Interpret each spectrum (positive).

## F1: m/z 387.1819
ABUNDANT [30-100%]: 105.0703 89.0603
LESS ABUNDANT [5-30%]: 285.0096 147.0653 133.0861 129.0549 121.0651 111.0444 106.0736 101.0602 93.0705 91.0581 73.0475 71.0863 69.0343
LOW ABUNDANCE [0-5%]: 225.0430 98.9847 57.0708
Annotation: Small ions: 129.0549 C6H9O3+, 121.0651 C8H9O+, 111.0444 C6H7O2+, 105.0703 C8H9+, 101.0602 C5H9O2+, 93.0705 C7H9+, 89.0603 C4H9O2+, 71.0863 C5H11+, 69.0343 C4H5O+. Often a marker: 89.0603 (polyethylene glycol unit); isomers are possible. Eluted at 17.1 min.

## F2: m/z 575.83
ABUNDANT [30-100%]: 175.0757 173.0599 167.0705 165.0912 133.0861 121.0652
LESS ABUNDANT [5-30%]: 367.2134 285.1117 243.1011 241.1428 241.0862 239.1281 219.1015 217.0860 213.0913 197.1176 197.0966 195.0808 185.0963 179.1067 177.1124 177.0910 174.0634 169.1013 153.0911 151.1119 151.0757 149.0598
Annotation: Small ions: 121.0652 C8H9O+. Eluted at 17.1 min.

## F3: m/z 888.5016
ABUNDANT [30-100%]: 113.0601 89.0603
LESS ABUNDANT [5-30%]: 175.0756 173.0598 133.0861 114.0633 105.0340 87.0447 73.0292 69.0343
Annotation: Small ions: 113.0601 C6H9O2+, 89.0603 C4H9O2+, 87.0447 C4H7O2+, 73.0292 C3H5O2+, 69.0343 C4H5O+. Often a marker: 89.0603 (polyethylene glycol unit); isomers are possible. Eluted at 17.1 min.

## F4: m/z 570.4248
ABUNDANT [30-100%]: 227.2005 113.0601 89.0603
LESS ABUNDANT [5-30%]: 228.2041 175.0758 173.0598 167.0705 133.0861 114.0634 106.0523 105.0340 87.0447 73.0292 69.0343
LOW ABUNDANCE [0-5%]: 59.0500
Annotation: Small ions: 113.0601 C6H9O2+, 89.0603 C4H9O2+, 87.0447 C4H7O2+, 73.0292 C3H5O2+, 69.0343 C4H5O+. Often a marker: 89.0603 (polyethylene glycol unit); isomers are possible. Eluted at 17.1 min.

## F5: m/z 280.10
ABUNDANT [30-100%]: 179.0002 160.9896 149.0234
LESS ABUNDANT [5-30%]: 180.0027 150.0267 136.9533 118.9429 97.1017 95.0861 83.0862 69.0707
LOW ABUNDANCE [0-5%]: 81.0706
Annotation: Small ions: 97.1017 C7H13+, 95.0861 C7H11+, 83.0862 C6H11+, 69.0707 C5H9+. Eluted at 17.1 min.

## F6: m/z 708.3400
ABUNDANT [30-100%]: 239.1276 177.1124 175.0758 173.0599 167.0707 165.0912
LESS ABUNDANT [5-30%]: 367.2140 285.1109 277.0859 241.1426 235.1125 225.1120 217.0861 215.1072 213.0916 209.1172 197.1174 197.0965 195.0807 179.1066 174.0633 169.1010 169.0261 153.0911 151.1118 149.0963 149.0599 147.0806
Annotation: Not annotated. Eluted at 17.1 min.

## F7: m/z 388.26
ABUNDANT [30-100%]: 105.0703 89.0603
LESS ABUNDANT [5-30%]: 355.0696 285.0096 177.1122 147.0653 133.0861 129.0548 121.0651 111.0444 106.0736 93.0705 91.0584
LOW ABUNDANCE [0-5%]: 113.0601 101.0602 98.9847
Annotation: Reads as siloxane background ion. A better scan would help confirm this. Confidence 0.93. Eluted at 17.1 min.

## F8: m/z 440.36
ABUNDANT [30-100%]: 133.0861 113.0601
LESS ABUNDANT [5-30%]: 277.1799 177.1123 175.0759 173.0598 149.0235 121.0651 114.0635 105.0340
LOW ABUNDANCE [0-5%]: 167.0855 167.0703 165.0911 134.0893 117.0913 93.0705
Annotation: Small ions: 121.0651 C8H9O+, 113.0601 C6H9O2+. Eluted at 17.1 min.

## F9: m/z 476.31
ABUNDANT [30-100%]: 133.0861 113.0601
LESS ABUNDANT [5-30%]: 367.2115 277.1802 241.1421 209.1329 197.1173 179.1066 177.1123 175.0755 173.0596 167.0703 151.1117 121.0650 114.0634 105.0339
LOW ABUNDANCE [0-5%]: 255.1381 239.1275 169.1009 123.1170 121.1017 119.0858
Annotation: Small ions: 121.0650 C8H9O+, 113.0601 C6H9O2+. Eluted at 17.1 min.

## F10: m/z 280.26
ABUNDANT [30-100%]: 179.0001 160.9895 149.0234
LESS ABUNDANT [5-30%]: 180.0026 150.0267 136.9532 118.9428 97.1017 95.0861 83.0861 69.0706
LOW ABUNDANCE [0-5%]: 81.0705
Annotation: Small ions: 69.0706 C5H9+. Eluted at 17.2 min.

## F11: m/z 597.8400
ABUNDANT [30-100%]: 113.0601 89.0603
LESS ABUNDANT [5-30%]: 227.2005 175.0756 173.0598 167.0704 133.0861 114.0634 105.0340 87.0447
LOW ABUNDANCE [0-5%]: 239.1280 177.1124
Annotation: Small ions: 113.0601 C6H9O2+, 89.0603 C4H9O2+, 87.0447 C4H7O2+. Often a marker: 89.0603 (polyethylene glycol unit); isomers are possible. Eluted at 17.2 min.

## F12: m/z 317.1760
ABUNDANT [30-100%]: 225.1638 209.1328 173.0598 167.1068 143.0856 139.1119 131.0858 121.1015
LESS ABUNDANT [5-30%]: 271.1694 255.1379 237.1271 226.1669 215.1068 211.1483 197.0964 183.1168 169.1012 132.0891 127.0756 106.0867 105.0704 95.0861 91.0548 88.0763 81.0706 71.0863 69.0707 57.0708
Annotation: Small ions: 131.0858 C10H11+, 127.0756 C7H11O2+, 121.1015 C9H13+, 106.0867 C4H12NO2+, 105.0704 C8H9+, 95.0861 C7H11+, 91.0548 C7H7+, 88.0763 C4H10NO+, 81.0706 C6H9+, 71.0863 C5H11+, 69.0707 C5H9+, 57.0708 C4H9+. Often a marker: 91.0548 (benzyl or tropylium); isomers are possible. Eluted at 17.2 min.

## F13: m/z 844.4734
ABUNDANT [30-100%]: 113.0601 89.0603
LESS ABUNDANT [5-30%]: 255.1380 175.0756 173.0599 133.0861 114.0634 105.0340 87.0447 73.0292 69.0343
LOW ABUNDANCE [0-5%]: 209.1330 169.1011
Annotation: Small ions: 113.0601 C6H9O2+, 89.0603 C4H9O2+, 87.0447 C4H7O2+, 73.0292 C3H5O2+, 69.0343 C4H5O+. Often a marker: 89.0603 (polyethylene glycol unit); isomers are possible. Eluted at 17.2 min.

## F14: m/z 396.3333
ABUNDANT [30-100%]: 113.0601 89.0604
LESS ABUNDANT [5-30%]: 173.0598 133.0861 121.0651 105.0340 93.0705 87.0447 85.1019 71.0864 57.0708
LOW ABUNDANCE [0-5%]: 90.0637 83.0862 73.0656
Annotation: Small ions: 121.0651 C8H9O+, 113.0601 C6H9O2+, 93.0705 C7H9+, 89.0604 C4H9O2+, 87.0447 C4H7O2+, 85.1019 C6H13+, 71.0864 C5H11+, 57.0708 C4H9+. Often a marker: 89.0604 (polyethylene glycol unit); isomers are possible. Eluted at 17.2 min.

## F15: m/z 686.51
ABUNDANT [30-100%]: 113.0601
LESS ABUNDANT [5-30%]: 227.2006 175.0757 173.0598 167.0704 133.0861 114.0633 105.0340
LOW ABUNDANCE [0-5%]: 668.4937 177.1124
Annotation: Small ions: 113.0601 C6H9O2+. Eluted at 17.2 min.

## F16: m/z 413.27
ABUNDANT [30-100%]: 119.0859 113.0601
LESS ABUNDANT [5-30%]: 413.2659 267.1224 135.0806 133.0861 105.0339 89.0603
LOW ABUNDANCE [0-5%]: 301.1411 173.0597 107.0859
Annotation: Small ions: 119.0859 C9H11+, 113.0601 C6H9O2+, 89.0603 C4H9O2+. Often a marker: 89.0603 (polyethylene glycol unit); isomers are possible. Eluted at 17.2 min.

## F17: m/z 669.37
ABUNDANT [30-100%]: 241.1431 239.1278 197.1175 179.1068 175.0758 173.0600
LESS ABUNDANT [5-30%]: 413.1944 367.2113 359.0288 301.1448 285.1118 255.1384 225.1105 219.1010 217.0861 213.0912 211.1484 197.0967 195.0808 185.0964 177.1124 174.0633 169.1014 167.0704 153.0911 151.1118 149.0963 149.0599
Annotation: Small ions: 169.1014 C13H13+. Eluted at 17.3 min.

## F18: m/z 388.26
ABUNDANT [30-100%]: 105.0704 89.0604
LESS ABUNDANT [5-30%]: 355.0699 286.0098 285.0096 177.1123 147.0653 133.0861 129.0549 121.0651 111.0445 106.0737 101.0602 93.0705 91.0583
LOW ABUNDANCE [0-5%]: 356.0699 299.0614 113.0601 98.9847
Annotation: Reads as siloxane background ion. A better scan would help confirm this. Confidence 0.93. Eluted at 17.3 min.

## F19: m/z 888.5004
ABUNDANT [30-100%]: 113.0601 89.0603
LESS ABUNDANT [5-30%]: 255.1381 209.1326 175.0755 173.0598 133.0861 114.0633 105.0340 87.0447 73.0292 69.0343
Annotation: Small ions: 113.0601 C6H9O2+, 89.0603 C4H9O2+, 87.0447 C4H7O2+, 73.0292 C3H5O2+, 69.0343 C4H5O+. Often a marker: 89.0603 (polyethylene glycol unit); isomers are possible. Eluted at 17.3 min.

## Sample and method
Sample origin: Theonella swinhoei
MS platform: Q Exactive
Preparation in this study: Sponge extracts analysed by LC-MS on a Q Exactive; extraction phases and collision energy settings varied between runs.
Project: Theonella swinhoei (white chemotype)
